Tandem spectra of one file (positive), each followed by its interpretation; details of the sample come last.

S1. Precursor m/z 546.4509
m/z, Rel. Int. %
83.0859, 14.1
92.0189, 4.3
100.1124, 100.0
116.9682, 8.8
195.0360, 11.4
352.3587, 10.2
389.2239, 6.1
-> Ranked ion formulas (unconfirmed): C34H60NO4+ (38% of fragment height). Assuming C34H60NO4+: peaks explained: 352.3587 C23H46NO+, 100.1124 C6H14N+, 83.0859 C6H11+. Elutes at 9.2 min.

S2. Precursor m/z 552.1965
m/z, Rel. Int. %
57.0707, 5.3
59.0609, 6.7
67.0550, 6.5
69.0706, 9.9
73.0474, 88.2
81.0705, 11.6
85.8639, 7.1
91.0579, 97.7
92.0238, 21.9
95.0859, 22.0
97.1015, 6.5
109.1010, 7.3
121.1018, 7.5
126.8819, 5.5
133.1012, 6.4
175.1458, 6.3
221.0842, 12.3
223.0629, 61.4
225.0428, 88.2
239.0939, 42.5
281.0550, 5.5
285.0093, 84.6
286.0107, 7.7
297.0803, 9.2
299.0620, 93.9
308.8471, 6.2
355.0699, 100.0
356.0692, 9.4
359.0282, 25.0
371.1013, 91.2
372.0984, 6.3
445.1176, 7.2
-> Reads as siloxane background ion. Elutes at 9.2 min.

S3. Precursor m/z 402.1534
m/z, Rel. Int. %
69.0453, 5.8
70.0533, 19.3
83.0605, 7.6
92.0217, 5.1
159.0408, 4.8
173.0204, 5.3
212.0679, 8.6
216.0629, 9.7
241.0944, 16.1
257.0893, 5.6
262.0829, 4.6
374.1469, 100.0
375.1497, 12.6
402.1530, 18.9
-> Low-mass fragments fit 83.0605 C4H7N2+, 69.0453 C3H5N2+. Elutes at 9.3 min.

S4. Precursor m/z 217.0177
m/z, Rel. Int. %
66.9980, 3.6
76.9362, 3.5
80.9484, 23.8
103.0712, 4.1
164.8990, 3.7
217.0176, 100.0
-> Reads as inorganic or metal-containing ion. Elutes at 9.4 min.

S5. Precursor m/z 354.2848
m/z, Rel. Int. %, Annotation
55.0549, 4.4, C4H7+
57.0706, 9.3, C4H9+
59.0499, 21.8, C3H7O+
60.0452, 14.3, 
71.0862, 7.6, C5H11+
85.0653, 34.7, C5H9O+
85.1016, 4.0, C6H13+
87.0445, 11.9, C4H7O2+
103.0756, 100.0, C5H11O2+
175.1322, 5.8, 
268.2995, 8.3, 
270.2785, 25.3, 
284.2946, 11.1, 
310.3467, 4.1, 
312.3254, 4.3, 
-> Ion C17H40NO6+, likely [M+NH4]+ of C17H36O6; structure open. Class: Organooxygen compounds. A better scan would help confirm this. Elutes at 9.4 min.
Chance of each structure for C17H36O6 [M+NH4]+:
  CCCCOCCOCCOCOCCOCCOCCCC (0.38)
  not listed (0.62)

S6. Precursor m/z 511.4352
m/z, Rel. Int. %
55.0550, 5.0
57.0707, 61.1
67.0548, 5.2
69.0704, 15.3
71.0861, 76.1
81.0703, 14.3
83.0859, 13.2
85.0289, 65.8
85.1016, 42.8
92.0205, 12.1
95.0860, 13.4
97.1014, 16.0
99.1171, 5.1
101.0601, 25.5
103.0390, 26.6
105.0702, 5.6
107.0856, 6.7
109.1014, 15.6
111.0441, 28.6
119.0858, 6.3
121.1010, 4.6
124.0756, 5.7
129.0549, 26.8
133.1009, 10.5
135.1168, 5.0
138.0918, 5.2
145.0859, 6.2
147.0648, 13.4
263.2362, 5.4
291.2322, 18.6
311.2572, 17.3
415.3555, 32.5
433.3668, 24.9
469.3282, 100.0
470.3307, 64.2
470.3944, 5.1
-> Low-mass fragments fit 145.0859 C7H13O3+, 138.0918 C8H12NO+, 129.0549 C6H9O3+, 124.0756 C7H10NO+, 119.0858 C9H11+, 111.0441 C6H7O2+, 109.1014 C8H13+, 107.0856 C8H11+, 105.0702 C8H9+, 103.0390 C4H7O3+, 101.0601 C5H9O2+, 99.1171 C7H15+, 97.1014 C7H13+, 95.0860 C7H11+, 85.1016 C6H13+, 85.0289 C4H5O2+, 83.0859 C6H11+, 81.0703 C6H9+, 71.0861 C5H11+, 69.0704 C5H9+, 67.0548 C5H7+. Elutes at 9.5 min.

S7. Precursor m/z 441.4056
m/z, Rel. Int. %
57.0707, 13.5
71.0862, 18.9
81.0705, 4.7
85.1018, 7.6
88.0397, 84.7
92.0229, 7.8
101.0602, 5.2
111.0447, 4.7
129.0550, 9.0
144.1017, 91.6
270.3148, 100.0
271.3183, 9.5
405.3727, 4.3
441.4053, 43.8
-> Low-mass fragments fit 129.0550 C6H9O3+, 101.0602 C5H9O2+, 88.0397 C3H6NO2+, 85.1018 C6H13+, 71.0862 C5H11+. Elutes at 9.5 min.

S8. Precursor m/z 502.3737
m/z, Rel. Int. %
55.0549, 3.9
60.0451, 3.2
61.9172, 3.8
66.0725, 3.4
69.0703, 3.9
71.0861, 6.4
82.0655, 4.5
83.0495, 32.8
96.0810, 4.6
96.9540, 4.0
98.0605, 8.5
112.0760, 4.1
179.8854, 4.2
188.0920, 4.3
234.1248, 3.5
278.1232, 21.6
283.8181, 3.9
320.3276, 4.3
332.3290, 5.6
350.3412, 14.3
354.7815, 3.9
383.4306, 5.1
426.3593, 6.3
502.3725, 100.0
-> Low-mass fragments fit 112.0760 C6H10NO+, 98.0605 C5H8NO+, 96.0810 C6H10N+, 83.0495 C5H7O+, 82.0655 C5H8N+, 71.0861 C5H11+, 69.0703 C5H9+. Elutes at 9.5 min.

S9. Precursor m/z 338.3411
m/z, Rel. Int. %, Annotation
55.0550, 7.7, C4H7+
57.0706, 14.8, C4H9+
67.0547, 4.6, C5H7+
69.0705, 19.0, C5H9+
71.0862, 14.0, C5H11+
81.0705, 10.8, C6H9+
83.0860, 19.4, C6H11+
85.1015, 10.4, C6H13+
86.0604, 8.8, C4H8NO+
95.0859, 11.7, C7H11+
97.1015, 12.8, C7H13+
109.1014, 6.0, C8H13+
111.1172, 6.2, C8H15+
121.1012, 4.5, C9H13+
296.3307, 100.0, 
303.3026, 5.2, 
321.3144, 6.9, 
338.3414, 93.0, C22H44NO+ precursor
-> Composition C22H44NO+; not identified further. Elutes at 9.5 min.

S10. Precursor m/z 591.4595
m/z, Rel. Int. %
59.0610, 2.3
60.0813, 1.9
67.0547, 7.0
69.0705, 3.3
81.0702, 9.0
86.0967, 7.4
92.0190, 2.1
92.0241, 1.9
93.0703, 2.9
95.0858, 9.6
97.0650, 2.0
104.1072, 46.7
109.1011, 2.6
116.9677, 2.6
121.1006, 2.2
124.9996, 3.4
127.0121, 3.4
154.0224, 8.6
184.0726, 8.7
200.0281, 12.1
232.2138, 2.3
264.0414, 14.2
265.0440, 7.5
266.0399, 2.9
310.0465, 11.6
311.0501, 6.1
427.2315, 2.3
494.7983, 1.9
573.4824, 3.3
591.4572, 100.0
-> Low-mass fragments fit 109.1011 C8H13+, 104.1072 C5H14NO+, 95.0858 C7H11+, 93.0703 C7H9+, 86.0967 C5H12N+, 81.0702 C6H9+, 69.0705 C5H9+, 67.0547 C5H7+. Often a marker: 104.1072 (choline); isomers are possible. Elutes at 9.5 min.

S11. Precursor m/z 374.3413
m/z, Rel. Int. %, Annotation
57.0704, 2.3, C4H9+
71.0861, 2.1, C5H11+
79.0548, 4.9, C6H7+
105.0336, 21.3, C7H5O+
122.0602, 15.9, C7H8NO+
238.9994, 10.9, 
368.0875, 2.2, 
374.3411, 100.0, C25H44NO+ precursor
-> [M+H]+ of C25H43NO; probably N-octadecylbenzamide, CCCCCCCCCCCCCCCCCCNC(=O)c1ccccc1 or a near isomer. Class: Benzene and substituted derivatives. Elutes at 9.5 min.
Chance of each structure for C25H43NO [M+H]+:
  N-octadecylbenzamide, CCCCCCCCCCCCCCCCCCNC(=O)c1ccccc1 (0.74)
  not listed (0.26)

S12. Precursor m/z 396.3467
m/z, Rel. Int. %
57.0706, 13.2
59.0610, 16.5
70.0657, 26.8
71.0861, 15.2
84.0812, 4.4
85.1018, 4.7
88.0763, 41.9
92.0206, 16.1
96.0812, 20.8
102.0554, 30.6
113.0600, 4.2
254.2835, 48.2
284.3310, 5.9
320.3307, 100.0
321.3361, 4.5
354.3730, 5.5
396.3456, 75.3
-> Composition C24H46NO3+; not identified further. Elutes at 9.6 min.

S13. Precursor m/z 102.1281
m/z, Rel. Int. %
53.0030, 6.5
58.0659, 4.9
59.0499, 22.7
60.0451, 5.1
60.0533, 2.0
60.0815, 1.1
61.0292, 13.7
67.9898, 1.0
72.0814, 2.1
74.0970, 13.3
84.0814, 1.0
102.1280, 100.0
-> Ion formula probably C6H16N+. Elutes at 9.6 min.

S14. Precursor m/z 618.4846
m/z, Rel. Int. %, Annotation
60.0814, 6.9, C3H10N+
86.0968, 16.0, C5H12N+
104.1072, 100.0, C5H14NO+
124.9998, 9.0, C2H6O4P+
184.0730, 19.7, C5H15NO4P+
208.1441, 4.9, 
209.1282, 5.8, 
292.2021, 17.7, 
424.4864, 14.8, 
572.4773, 35.4, 
573.4794, 25.4, 
618.4791, 35.4, 
-> Composition C34H69NO6P+; not identified further. Class: Glycerophospholipids. Elutes at 9.7 min.

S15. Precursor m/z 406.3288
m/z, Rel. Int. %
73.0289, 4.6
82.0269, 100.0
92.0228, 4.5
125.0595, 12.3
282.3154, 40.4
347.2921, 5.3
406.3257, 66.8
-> Low-mass fragments fit 125.0595 C7H9O2+. Ranked ion formulas (unconfirmed): C23H45NNaO3+ (78% of fragment height). Elutes at 9.7 min.

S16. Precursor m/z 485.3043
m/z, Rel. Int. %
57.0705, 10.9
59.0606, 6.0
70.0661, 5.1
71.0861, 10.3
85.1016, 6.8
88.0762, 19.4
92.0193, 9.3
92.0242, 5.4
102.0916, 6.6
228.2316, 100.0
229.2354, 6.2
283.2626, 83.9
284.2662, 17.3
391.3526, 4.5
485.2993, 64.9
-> Low-mass fragments fit 102.0916 C5H12NO+, 92.0242 C4H2N3+, 88.0762 C4H10NO+, 85.1016 C6H13+, 71.0861 C5H11+, 59.0606 C2H7N2+. Ranked ion formulas (unconfirmed): C27H42N4O2P+ (66% of fragment height). Elutes at 9.8 min.

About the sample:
Organism or sample type: Homo sapiens
Acquired on: Q-Exactive MS
Study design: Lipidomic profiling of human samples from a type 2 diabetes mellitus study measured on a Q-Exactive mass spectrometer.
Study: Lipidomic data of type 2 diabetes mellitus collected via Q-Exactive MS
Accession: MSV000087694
